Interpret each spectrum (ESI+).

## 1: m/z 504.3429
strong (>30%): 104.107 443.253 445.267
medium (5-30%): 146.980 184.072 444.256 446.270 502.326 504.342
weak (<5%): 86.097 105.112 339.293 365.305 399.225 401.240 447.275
Neutral losses: C3H9N to 445.267. Composition C24H52NNaO6P+; not identified further. Some main peaks are unassigned, so the spectrum may be mixed. RT 7.2 min.

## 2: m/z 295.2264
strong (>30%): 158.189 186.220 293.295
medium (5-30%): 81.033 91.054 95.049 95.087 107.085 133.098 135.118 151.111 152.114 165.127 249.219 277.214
Neutral losses: CH2O2 to 249.219. Composition C18H31O3+; not identified further. This scan alone may not settle the call. Some main peaks are unassigned, so the spectrum may be mixed. RT 7.3 min.

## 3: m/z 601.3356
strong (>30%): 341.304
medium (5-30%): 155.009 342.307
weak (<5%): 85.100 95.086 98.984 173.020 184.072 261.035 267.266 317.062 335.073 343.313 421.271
Probably LPI 18:0, C27H53O12P, as [M+H]+. RT 7.4 min.

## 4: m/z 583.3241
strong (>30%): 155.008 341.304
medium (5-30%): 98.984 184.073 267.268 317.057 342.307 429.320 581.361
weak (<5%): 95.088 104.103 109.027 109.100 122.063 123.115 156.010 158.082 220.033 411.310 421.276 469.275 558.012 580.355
Fragments: 341.304 C21H41O3+, 267.268 C18H35O+, 155.008 C3H8O5P+, 98.984 H4O4P+. Probably LPI 18:0, C27H53O12P, as [M+H-H2O]+. RT 7.4 min.

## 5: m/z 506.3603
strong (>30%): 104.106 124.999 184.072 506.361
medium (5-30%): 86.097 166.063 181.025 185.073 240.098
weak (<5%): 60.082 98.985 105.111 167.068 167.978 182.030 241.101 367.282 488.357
Peaks explained: 181.025 C5H10O5P+, 124.999 C2H6O4P+, 104.106 C5H14NO+, 86.097 C5H12N+. Tentatively the lipid LPC O-18:2 (C26H52NO6P, [M+H]+). RT 7.4 min.

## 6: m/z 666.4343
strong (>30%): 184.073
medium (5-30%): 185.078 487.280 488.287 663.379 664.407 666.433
Tentatively the lipid PC 25:1;O2 (C33H64NO10P, [M+H]+). RT 7.7 min.

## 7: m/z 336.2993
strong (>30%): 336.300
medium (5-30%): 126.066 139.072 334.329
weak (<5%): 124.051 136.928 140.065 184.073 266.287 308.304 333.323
Neutral losses: CO to 308.304. Tentative composition C20H38N3O+. This scan alone may not settle the call. RT 7.7 min.

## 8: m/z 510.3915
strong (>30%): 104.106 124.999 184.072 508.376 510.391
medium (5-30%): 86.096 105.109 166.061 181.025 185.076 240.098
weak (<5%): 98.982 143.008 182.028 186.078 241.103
C26H57NO6P+; most likely C26H56NO6P as [M+H]+. No structure assigned. RT 7.8 min.

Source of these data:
Source given for the study: food metagenome
MS platform: maXis
Setting: solid material, frozen
Extract: ethanol-water (19:1)
Method: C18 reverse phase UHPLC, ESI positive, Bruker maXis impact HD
Material: Beef_steaks_and_meat_cooked
Dataset: GFOP - Food - Beverage - Data set 1
MassIVE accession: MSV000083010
